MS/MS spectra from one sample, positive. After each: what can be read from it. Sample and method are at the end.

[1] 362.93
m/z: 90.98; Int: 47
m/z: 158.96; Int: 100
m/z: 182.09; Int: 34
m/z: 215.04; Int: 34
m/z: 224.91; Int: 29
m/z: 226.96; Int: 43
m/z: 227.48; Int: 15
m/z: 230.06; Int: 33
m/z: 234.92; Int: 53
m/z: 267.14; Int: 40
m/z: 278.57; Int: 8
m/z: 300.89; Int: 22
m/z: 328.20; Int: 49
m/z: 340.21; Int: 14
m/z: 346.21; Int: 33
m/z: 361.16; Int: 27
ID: Reads as inorganic or metal-containing ion. A better scan would help confirm this. RT 553 s.

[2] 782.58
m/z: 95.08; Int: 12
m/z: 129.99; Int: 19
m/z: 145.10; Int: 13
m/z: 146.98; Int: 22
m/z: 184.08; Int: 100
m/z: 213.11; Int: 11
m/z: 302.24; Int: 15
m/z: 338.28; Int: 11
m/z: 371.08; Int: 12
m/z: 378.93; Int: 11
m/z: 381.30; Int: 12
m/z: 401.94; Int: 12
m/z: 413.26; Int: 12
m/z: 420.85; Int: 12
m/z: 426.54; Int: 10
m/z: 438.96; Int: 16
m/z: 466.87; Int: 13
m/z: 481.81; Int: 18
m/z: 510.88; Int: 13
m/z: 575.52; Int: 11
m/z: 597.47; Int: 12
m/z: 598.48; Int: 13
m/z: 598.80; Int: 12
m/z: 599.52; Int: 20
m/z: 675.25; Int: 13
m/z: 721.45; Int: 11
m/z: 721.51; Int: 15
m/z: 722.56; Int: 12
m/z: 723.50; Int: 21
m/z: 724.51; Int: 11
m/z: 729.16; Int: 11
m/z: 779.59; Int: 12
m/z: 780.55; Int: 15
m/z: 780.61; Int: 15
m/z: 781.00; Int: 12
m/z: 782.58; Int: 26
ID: Ion formula probably C42H82NNaO8P+. A better scan would help confirm this. RT 552 s.

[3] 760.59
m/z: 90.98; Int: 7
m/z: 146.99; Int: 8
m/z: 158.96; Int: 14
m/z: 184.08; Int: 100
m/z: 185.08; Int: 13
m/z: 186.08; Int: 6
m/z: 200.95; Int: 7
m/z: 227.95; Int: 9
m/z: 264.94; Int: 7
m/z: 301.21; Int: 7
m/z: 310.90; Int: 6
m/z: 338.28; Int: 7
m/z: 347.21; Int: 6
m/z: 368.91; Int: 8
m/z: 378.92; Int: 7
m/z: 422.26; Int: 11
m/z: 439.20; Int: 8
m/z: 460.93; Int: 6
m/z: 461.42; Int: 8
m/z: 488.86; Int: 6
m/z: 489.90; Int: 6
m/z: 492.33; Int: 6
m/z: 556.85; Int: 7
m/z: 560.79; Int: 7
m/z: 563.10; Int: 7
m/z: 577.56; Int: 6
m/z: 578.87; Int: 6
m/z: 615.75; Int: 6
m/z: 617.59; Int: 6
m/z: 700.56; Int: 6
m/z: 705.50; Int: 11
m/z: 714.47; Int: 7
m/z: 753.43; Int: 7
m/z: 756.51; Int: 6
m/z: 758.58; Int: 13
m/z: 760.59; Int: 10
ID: A weak lead: PC 34:1, C42H82NO8P, [M+H]+. A better scan would help confirm this. RT 553 s.

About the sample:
MS platform: maXis
Run type: blank
Data set: CF sinusitis samples
